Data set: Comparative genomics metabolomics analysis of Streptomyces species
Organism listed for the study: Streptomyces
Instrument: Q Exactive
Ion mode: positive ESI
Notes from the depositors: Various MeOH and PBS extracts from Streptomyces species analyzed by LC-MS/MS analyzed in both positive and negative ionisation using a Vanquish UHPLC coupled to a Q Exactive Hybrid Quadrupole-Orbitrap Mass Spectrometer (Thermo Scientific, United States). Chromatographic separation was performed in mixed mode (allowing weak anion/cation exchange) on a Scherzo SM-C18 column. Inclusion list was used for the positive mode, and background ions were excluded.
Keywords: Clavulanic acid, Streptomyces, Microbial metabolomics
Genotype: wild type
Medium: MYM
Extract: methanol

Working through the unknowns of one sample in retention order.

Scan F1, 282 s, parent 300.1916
187.1078/1.000 (C8H15N2O3+ (C6H11NO lost))
70.0658/0.855 (C4H8N+)
86.0970/0.220 (C5H12N+)
300.1915/0.146 (C14H26N3O4+ precursor)
211.1440/0.091 (C11H19N2O2+ (C3H7NO2 lost))
183.1494/0.073 (C10H19N2O+ (C4H7NO3 lost))
115.0368/0.027
98.0604/0.022
Assignment: C14H26N3O4+; most likely C14H25N3O4 as [M+H]+. No structure assigned.
Structure candidates for C14H25N3O4 [M+H]+, most likely first: Ile-Pro-Ala, CCC(C)C(N)C(=O)N1CCCC1C(=O)NC(C)C(=O)O: 0.16 | Leu-Pro-Ala, CC(C)CC(N)C(=O)N1CCCC1C(=O)NC(C)C(=O)O: 0.11 | something else: 0.73

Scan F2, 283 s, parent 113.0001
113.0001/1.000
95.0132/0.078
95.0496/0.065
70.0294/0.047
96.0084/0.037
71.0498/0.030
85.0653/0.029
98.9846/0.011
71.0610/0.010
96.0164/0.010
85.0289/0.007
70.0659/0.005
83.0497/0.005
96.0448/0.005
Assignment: Ion formula probably CH6O4P+. A better scan would help confirm this.

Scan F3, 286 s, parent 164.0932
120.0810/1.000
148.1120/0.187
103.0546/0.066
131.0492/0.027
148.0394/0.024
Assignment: Composition C7H10N5+; not identified further. A better scan would help confirm this. Some main peaks are unassigned, so the spectrum may be mixed.

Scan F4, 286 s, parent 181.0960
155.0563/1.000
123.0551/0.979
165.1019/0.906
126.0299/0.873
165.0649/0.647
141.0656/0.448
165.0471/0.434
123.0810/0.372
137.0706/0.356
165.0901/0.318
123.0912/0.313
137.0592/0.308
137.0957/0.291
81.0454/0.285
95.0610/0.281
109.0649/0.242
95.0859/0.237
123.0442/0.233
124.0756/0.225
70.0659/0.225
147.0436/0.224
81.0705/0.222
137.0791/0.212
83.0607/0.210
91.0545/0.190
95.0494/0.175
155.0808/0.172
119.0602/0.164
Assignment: Fragments with one fitting formula: 141.0656 C6H9N2O2+, 124.0756 C7H10NO+, 123.0810 C8H11O+, 123.0551 C6H7N2O+, 123.0442 C7H7O2+, 119.0602 C7H7N2+, 109.0649 C7H9O+, 95.0859 C7H11+, 95.0610 C5H7N2+, 95.0494 C6H7O+, 91.0545 C7H7+, 83.0607 C4H7N2+, 81.0705 C6H9+.

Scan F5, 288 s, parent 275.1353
114.0553/1.000 (C5H8NO2+ (C5H11N3O3 lost))
105.0662/0.232 (C3H9N2O2+ (C7H10N2O3 lost))
72.0451/0.225 (C3H6NO+)
70.0658/0.153 (C4H8N+)
115.0586/0.126
141.0658/0.116 (C6H9N2O2+ (C4H10N2O3 lost))
218.1135/0.111 (C8H16N3O4+ (C2H3NO lost))
142.0503/0.099 (C6H8NO3+ (C4H11N3O2 lost))
200.1028/0.093 (C8H14N3O3+ (C2H5NO2 lost))
161.0922/0.089 (C6H13N2O3+ (C4H6N2O2 lost))
244.0928/0.087 (C9H14N3O5+ (CH5N lost))
162.0868/0.081 (C5H12N3O3+ (C5H7NO2 lost))
145.0694/0.078
98.0605/0.075 (C5H8NO+ (C5H11N3O4 lost))
99.0639/0.072
162.0965/0.069
275.1378/0.068 (C10H19N4O5+ precursor)
88.0399/0.066 (C3H6NO2+ (C7H13N3O3 lost))
154.0975/0.046 (C7H12N3O+ (C3H7NO4 lost))
171.0765/0.045 (C7H11N2O3+ (C3H8N2O2 lost))
115.0868/0.044 (C5H11N2O+ (C5H8N2O4 lost))
84.0450/0.040
201.0870/0.040
116.0904/0.038
131.0816/0.037
146.0814/0.033
86.0606/0.030
257.1294/0.030
Assignment: C10H19N4O5+; most likely C10H18N4O5 as [M+H]+. No structure assigned. A better scan would help confirm this.

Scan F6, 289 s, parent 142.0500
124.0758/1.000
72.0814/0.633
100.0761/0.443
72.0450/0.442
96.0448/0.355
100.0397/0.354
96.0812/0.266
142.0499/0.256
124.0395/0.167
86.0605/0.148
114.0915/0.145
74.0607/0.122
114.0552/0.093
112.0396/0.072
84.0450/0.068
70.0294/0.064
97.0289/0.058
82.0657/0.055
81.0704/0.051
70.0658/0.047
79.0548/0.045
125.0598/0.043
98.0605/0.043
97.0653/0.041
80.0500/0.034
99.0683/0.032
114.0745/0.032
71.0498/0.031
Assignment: Composition C6H8NO3+; not identified further.

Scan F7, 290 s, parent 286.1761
173.0921/1.000 (C7H13N2O3+ (C6H11NO lost))
70.0658/0.785 (C4H8N+)
116.0709/0.410 (C5H10NO2+ (C8H14N2O2 lost))
86.0971/0.201 (C5H12N+)
72.0815/0.181 (C4H10N+)
143.1179/0.173 (C7H15N2O+ (C6H9NO3 lost))
286.1759/0.145 (C13H24N3O4+ precursor)
187.1075/0.085 (C8H15N2O3+ (C5H9NO lost))
171.1128/0.050 (C8H15N2O2+ (C5H9NO2 lost))
211.1443/0.049 (C11H19N2O2+ (C2H5NO2 lost))
198.0550/0.038
183.1498/0.036
100.0763/0.029
98.0606/0.026
72.0778/0.023
Assignment: Tentatively Ile-Pro-Gly, CCC(C)C(N)C(=O)N1CCCC1C(=O)NCC(=O)O or a related isomer (C13H23N3O4, [M+H]+).
Structure candidates for C13H23N3O4 [M+H]+, most likely first: Leu-Pro-Gly, CC(C)CC(N)C(=O)N1CCCC1C(=O)NCC(=O)O: 0.30 | Ile-Pro-Gly, CCC(C)C(N)C(=O)N1CCCC1C(=O)NCC(=O)O: 0.10 | something else: 0.60

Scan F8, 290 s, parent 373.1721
202.1187/1.000 (C8H16N3O3+ (C7H9NO4 lost))
86.0606/0.708 (C4H8NO+)
128.0707/0.636 (C6H10NO2+)
75.0560/0.251 (C2H7N2O+)
145.0971/0.235 (C6H13N2O2+)
184.1080/0.206 (C8H14N3O2+ (C7H11NO5 lost))
70.0658/0.174 (C4H8N+)
355.1614/0.149 (C15H23N4O6+ (H2O lost))
215.1393/0.128 (C10H19N2O3+ (C5H6N2O4 lost))
164.0932/0.127
211.0710/0.101 (C9H11N2O4+ (C6H14N2O3 lost))
74.0606/0.099 (C3H8NO+)
116.0711/0.096 (C5H10NO2+)
172.0608/0.091 (C7H10NO4+)
144.0652/0.086 (C6H10NO3+)
101.0238/0.082 (C4H5O3+)
143.0813/0.048 (C6H11N2O2+)
110.0605/0.047 (C6H8NO+)
86.0972/0.047 (C5H12N+)
193.0609/0.040 (C9H9N2O3+ (C6H16N2O4 lost))
345.7122/0.038
111.8978/0.037
116.9266/0.032
Assignment: Ion formula probably C15H25N4O7+.

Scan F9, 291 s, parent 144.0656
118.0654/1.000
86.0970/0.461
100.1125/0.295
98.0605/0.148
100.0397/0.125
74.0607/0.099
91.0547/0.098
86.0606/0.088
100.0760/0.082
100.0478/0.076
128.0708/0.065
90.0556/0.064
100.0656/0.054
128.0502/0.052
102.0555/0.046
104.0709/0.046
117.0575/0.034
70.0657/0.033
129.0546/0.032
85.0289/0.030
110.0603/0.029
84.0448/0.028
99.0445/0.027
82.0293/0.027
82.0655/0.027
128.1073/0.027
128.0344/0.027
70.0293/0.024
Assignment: Ion formula probably C6H10NO3+. Some main peaks are unassigned, so the spectrum may be mixed.

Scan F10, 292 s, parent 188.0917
128.0707/1.000 (C6H10NO2+ (C2H4O2 lost))
71.0498/0.304 (C4H7O+ (C4H7NO3 lost))
188.0921/0.139 (C8H14NO4+ precursor)
90.0555/0.135 (C3H8NO2+ (C5H6O2 lost))
170.0812/0.101 (C8H12NO3+ (H2O lost))
100.0761/0.081 (C5H10NO+ (C3H4O3 lost))
72.0451/0.065 (C3H6NO+ (C5H8O3 lost))
156.0404/0.050
142.0863/0.047 (C7H12NO2+ (CH2O2 lost))
160.0969/0.046 (C7H14NO3+ (CO lost))
124.0759/0.038
82.0657/0.026
113.0349/0.021
Assignment: C8H14NO4+; most likely C8H13NO4 as [M+H]+. No structure assigned.

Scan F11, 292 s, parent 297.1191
154.0498/1.000 (C7H8NO3+ (C5H9N3O2 lost))
254.9659/0.563
237.1347/0.541
266.0758/0.238
165.0767/0.237 (C7H9N4O+ (C5H8O4 lost))
126.0553/0.187 (C6H8NO2+ (C6H9N3O3 lost))
122.0714/0.176 (C6H8N3+ (C6H9NO5 lost))
81.0456/0.147 (C4H5N2+)
127.0507/0.144 (C5H7N2O2+ (C7H10N2O3 lost))
171.0231/0.114
188.9965/0.105
238.0866/0.099
218.9905/0.084
198.0871/0.082 (C8H12N3O3+ (C4H5NO2 lost))
207.1245/0.075 (C10H15N4O+ (C2H2O4 lost))
155.9995/0.075
110.0716/0.072 (C5H8N3+ (C7H9NO5 lost))
164.1055/0.066
165.1144/0.062 (C8H13N4+ (C4H4O5 lost))
240.0967/0.061
269.1105/0.056
154.9911/0.052
84.0453/0.052 (C4H6NO+)
222.0871/0.047 (C10H12N3O3+ (C2H5NO2 lost))
223.0702/0.045
211.0235/0.044
142.9921/0.043
279.0944/0.042
Assignment: Ion formula probably C12H17N4O5+. This ion alone may not settle the call.

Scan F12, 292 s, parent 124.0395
124.0395/1.000 (C6H6NO2+ precursor)
96.0449/0.152 (C5H6NO+ (CO lost))
80.0501/0.073 (C5H6N+ (CO2 lost))
96.0812/0.058
81.0704/0.011
112.0396/0.010
82.0658/0.009
79.0549/0.008
78.0343/0.007 (C5H4N+ (CH2O2 lost))
82.0294/0.006
Assignment: C6H6NO2+; most likely C6H5NO2 as [M+H]+. No structure assigned.

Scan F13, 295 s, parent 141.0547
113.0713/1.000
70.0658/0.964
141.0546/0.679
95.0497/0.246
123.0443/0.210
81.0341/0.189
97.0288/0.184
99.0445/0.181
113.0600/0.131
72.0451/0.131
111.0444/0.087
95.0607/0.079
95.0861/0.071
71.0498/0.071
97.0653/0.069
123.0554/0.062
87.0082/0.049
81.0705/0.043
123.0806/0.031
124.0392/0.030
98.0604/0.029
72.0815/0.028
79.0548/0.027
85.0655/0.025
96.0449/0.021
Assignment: Mass differences fit H2O to 123.0443, C2H2O to 99.0445, CH2O2 to 95.0497, C2H4O2 to 81.0341. Fragments with one fitting formula: 123.0443 C7H7O2+, 113.0600 C6H9O2+, 111.0444 C6H7O2+, 99.0445 C5H7O2+, 97.0653 C6H9O+, 97.0288 C5H5O2+, 95.0607 C5H7N2+, 95.0497 C6H7O+, 81.0341 C5H5O+.

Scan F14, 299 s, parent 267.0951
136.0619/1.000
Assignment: Composition C10H16N2NaO5+; not identified further. This ion alone may not settle the call.

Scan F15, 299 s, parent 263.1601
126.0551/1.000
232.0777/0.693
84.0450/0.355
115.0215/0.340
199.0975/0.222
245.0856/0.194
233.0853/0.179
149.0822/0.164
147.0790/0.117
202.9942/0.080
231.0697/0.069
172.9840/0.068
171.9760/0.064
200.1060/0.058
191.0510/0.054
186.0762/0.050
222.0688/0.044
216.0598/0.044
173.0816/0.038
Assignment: Ion formula probably C11H23N2O5+. This ion alone may not settle the call.
